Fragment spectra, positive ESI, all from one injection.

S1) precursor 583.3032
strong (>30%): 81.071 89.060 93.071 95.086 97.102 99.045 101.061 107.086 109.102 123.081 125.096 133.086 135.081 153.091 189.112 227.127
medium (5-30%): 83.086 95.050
By mass alone: 123.081 C8H11O+, 109.102 C8H13+, 107.086 C8H11+, 99.045 C5H7O2+, 97.102 C7H13+, 95.086 C7H11+, 95.050 C6H7O+, 89.060 C4H9O2+, 83.086 C6H11+, 81.071 C6H9+. Eluted at 289 s.

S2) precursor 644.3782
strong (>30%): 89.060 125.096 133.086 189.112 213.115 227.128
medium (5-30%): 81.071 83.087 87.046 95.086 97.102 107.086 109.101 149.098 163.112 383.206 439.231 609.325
Formula candidates: C36H54NO9+ 0.31. By mass alone: 109.101 C8H13+, 107.086 C8H11+, 97.102 C7H13+, 95.086 C7H11+, 89.060 C4H9O2+, 81.071 C6H9+. Eluted at 300 s.

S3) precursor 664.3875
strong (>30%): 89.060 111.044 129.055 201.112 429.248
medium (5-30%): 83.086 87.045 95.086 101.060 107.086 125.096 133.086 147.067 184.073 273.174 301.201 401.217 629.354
Formula candidates: C32H58NO13+ 0.14. Neutral losses: H2O + NH3 to 629.354. By mass alone: 125.096 C8H13O+, 111.044 C6H7O2+, 107.086 C8H11+, 101.060 C5H9O2+, 95.086 C7H11+, 89.060 C4H9O2+, 87.045 C4H7O2+, 83.086 C6H11+. Eluted at 300 s.

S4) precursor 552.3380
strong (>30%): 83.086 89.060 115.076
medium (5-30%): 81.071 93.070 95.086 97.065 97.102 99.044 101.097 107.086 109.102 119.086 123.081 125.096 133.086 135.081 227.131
Formula candidates: C26H50NO11+ 0.83. The first would be C26H46O11 as [M+NH4]+. Under C26H50NO11+: fragment formulas: 125.096 C8H13O+, 123.081 C8H11O+, 119.086 C9H11+, 115.076 C6H11O2+, 109.102 C8H13+, 107.086 C8H11+, 101.097 C6H13O+, 99.044 C5H7O2+, 97.102 C7H13+, 97.065 C6H9O+, 95.086 C7H11+, 93.070 C7H9+, 89.060 C4H9O2+, 83.086 C6H11+, 81.071 C6H9+. Eluted at 300 s.

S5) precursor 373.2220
strong (>30%): 115.076 [C6H11O2+]
medium (5-30%): 83.086 [C6H11+] 97.065 [C6H9O+] 116.079 259.154 [C13H23O5+ (loss of C6H10O2)]
weak (<5%): 81.071 95.086 [C7H11+] 107.087 109.102 [C8H13+] 121.101
Tentative composition C19H33O7+. Estimated probability 0.84. Eluted at 313 s.

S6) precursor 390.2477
strong (>30%): 115.076 [C6H11O2+] 149.023 [C8H5O3+]
medium (5-30%): 83.086 [C6H11+] 95.086 [C7H11+] 97.065 [C6H9O+] 116.079 167.034 [C8H7O4+] 259.154 [C13H23O5+ (loss of C6H13NO2)] 373.222 [C19H33O7+ (loss of NH3)]
weak (<5%): 81.070 [C6H9+] 93.070 109.102 [C8H13+] 150.027 260.157
Tentative composition C19H36NO7+. Estimated probability 0.81. Eluted at 313 s.

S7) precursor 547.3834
strong (>30%): 547.382 [C27H56NaO9+ (precursor)]
medium (5-30%): 89.060 [C4H9O2+] 133.086
weak (<5%): 85.102 [C6H13+] 87.045 [C4H7O2+] 97.102 [C7H13+] 121.065 [C8H9O+] 125.096 [C8H13O+] 165.091 [C10H13O2+] 177.112 [C8H17O4+] 189.112 [C9H17O4+] 227.128 [C12H19O4+] 247.205 283.175 [C12H27O7+] 291.232 [C19H31O2+] 371.242 [C18H36NaO6+ (loss of C9H20O3)] 403.231 [C18H36NaO8+ (loss of C9H20O)] 451.363 [C24H51O7+ (loss of C3H5NaO2)]
Tentative composition C27H56NaO9+. Another ion of the same compound would help confirm this. Estimated probability 0.66. Eluted at 323 s.

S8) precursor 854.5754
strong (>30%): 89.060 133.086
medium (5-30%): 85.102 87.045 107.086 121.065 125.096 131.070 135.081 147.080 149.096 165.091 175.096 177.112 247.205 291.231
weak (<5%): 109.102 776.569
By mass alone: 121.065 C8H9O+, 107.086 C8H11+, 89.060 C4H9O2+, 87.045 C4H7O2+, 85.102 C6H13+. Eluted at 328 s.

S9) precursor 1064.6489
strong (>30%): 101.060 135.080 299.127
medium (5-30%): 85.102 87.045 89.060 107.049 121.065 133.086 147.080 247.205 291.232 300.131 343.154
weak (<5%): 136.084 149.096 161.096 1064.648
By mass alone: 121.065 C8H9O+, 107.049 C7H7O+, 101.060 C5H9O2+, 89.060 C4H9O2+, 87.045 C4H7O2+, 85.102 C6H13+. Eluted at 343 s.

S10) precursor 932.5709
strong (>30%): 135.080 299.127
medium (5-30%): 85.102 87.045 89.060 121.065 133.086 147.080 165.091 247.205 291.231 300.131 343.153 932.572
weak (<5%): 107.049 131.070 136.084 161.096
By mass alone: 89.060 C4H9O2+, 87.045 C4H7O2+, 85.102 C6H13+. Eluted at 344 s.

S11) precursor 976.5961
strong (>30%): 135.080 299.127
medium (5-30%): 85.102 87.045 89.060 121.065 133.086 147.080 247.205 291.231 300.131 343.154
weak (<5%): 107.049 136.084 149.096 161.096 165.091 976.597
By mass alone: 89.060 C4H9O2+, 87.045 C4H7O2+, 85.102 C6H13+. Eluted at 344 s.

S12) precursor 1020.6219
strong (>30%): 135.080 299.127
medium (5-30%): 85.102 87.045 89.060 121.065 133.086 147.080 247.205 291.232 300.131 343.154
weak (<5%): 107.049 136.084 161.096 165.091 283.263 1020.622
By mass alone: 89.060 C4H9O2+, 87.045 C4H7O2+, 85.102 C6H13+. Eluted at 344 s.

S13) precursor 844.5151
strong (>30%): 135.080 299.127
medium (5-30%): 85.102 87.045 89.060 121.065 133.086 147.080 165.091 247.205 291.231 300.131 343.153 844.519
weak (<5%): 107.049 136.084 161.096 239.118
By mass alone: 89.060 C4H9O2+, 87.045 C4H7O2+, 85.102 C6H13+. Eluted at 345 s.

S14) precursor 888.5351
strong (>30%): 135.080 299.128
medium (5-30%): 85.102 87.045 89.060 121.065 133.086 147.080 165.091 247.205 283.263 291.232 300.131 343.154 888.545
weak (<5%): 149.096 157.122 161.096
By mass alone: 121.065 C8H9O+, 89.060 C4H9O2+, 87.045 C4H7O2+, 85.102 C6H13+. Eluted at 345 s.

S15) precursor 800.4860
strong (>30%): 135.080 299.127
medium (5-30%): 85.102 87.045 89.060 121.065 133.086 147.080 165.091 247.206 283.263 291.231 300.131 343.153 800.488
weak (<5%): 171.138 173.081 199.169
By mass alone: 121.065 C8H9O+, 89.060 C4H9O2+, 87.045 C4H7O2+, 85.102 C6H13+. Eluted at 346 s.

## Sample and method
Source given for the study: environmental samples
Mass spectrometer: Q Exactive
Study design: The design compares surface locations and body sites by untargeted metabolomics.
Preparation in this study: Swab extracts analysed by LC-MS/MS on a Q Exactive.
Material: car surface swab
Title: MS Human habitat Group 3
Accession: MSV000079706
